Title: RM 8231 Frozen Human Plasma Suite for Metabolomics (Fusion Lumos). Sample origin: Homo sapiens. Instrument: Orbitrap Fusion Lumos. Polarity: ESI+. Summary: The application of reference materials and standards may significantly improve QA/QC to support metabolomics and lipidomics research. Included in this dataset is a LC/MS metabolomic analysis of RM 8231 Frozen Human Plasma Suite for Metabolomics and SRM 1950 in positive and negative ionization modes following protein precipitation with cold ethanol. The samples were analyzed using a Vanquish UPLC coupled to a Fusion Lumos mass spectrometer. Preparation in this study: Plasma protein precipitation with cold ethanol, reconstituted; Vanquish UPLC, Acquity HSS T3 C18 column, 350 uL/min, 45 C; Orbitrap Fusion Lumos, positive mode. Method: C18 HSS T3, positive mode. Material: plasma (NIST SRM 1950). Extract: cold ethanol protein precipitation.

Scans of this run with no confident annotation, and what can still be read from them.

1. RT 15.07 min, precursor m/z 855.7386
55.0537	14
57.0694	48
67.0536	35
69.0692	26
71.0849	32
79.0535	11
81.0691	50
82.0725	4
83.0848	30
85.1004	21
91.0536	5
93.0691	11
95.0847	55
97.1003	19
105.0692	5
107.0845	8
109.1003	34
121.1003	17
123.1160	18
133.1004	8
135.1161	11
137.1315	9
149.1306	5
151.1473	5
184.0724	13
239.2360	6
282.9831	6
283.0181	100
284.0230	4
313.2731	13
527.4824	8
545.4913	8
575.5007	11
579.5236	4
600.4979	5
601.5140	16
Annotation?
By mass alone: 151.1473 C11H19+, 137.1315 C10H17+, 135.1161 C10H15+, 133.1004 C10H13+, 123.1160 C9H15+, 121.1003 C9H13+, 109.1003 C8H13+, 107.0845 C8H11+, 97.1003 C7H13+, 95.0847 C7H11+, 93.0691 C7H9+, 91.0536 C7H7+, 85.1004 C6H13+, 83.0848 C6H11+, 81.0691 C6H9+, 79.0535 C6H7+, 71.0849 C5H11+, 69.0692 C5H9+, 67.0536 C5H7+, 57.0694 C4H9+, 55.0537 C4H7+.

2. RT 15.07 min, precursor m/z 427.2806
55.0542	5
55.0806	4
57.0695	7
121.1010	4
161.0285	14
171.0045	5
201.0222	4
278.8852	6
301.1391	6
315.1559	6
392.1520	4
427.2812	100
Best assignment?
The ion is C25H40NaO4+. Another ion of the same compound would help confirm this.

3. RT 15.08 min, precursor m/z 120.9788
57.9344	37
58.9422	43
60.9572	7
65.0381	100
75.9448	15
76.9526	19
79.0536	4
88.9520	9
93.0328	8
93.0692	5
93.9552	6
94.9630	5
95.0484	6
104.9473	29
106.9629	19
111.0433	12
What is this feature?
Reads as inorganic or metal-containing ion. This scan alone may not settle the call.

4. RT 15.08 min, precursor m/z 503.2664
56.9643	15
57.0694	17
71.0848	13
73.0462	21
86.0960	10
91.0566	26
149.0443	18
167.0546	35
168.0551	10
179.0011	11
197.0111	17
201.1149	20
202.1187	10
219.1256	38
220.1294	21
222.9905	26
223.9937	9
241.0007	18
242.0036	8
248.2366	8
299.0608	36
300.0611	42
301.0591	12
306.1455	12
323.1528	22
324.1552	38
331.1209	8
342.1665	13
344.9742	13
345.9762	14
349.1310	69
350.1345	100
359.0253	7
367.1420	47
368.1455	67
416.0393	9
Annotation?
By mass alone: 86.0960 C5H12N+, 71.0848 C5H11+, 57.0694 C4H9+.

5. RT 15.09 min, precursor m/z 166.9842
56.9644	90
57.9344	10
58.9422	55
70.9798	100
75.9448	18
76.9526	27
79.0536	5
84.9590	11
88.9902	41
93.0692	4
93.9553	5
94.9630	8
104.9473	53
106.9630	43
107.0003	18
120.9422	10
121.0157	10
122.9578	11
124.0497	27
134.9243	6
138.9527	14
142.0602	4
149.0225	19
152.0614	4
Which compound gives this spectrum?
Reads as inorganic or metal-containing ion.

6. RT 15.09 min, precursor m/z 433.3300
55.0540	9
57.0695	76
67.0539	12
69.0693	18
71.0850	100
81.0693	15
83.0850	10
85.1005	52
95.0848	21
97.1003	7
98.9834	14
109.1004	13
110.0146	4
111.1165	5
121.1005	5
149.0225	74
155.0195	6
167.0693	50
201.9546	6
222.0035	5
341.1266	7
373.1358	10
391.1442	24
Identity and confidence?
Tentatively CCCCCCCCCCOC(=O)c1ccccc1C(=O)OCCC(C)CC(C)(C)C or a related isomer (C27H44O4, [M+H]+). Likely class: Benzene and substituted derivatives.
Assigned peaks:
- 55.0540 C4H7+
- 57.0695 C4H9+
- 67.0539 C5H7+
- 69.0693 C5H9+
- 71.0850 C5H11+
- 81.0693 C6H9+
- 83.0850 C6H11+
- 85.1005 C6H13+
- 95.0848 C7H11+
- 97.1003 C7H13+
- 109.1004 C8H13+
- 111.1165 C8H15+
- 121.1005 C9H13+
- 149.0225 C8H5O3+
- 167.0693 C9H11O3+

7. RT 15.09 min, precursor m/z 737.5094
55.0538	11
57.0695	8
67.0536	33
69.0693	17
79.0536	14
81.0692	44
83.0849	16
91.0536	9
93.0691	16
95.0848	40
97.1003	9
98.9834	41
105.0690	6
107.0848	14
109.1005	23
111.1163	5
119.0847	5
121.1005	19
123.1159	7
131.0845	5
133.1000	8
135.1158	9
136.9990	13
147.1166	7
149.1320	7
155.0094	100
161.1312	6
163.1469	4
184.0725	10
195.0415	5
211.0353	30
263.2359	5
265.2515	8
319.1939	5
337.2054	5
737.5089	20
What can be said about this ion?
Candidate ion formulas, none certain: C42H74O8P+ 0.71. The first would be C42H73O8P as [M+H]+. Assuming C42H74O8P+: peaks explained: 265.2515 C18H33O+, 263.2359 C18H31O+, 211.0353 C6H12O6P+, 163.1469 C12H19+, 161.1312 C12H17+, 155.0094 C3H8O5P+, 149.1320 C11H17+, 147.1166 C11H15+, 136.9990 C3H6O4P+, 135.1158 C10H15+, 133.1000 C10H13+, 131.0845 C10H11+, 123.1159 C9H15+, 121.1005 C9H13+, 119.0847 C9H11+, 111.1163 C8H15+, 109.1005 C8H13+, 107.0848 C8H11+, 105.0690 C8H9+, 98.9834 H4O4P+, 97.1003 C7H13+, 95.0848 C7H11+, 93.0691 C7H9+, 91.0536 C7H7+, 83.0849 C6H11+, 81.0692 C6H9+, 79.0536 C6H7+, 69.0693 C5H9+, 67.0536 C5H7+, 57.0695 C4H9+, 55.0538 C4H7+.

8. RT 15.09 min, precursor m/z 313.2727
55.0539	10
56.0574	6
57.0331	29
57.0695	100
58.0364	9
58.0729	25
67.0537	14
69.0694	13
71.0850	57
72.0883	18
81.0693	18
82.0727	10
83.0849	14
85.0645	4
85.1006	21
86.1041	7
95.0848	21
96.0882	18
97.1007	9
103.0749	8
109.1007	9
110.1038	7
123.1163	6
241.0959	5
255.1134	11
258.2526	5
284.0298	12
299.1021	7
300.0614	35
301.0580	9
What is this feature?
Probably MG 16:0, C19H38O4, as [M+H-H2O]+.
Assigned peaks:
- 55.0539 C4H7+
- 57.0331 C3H5O+
- 57.0695 C4H9+
- 67.0537 C5H7+
- 69.0694 C5H9+
- 71.0850 C5H11+
- 81.0693 C6H9+
- 83.0849 C6H11+
- 85.0645 C5H9O+
- 85.1006 C6H13+
- 95.0848 C7H11+
- 97.1007 C7H13+
- 103.0749 C5H11O2+
- 109.1007 C8H13+
- 123.1163 C9H15+
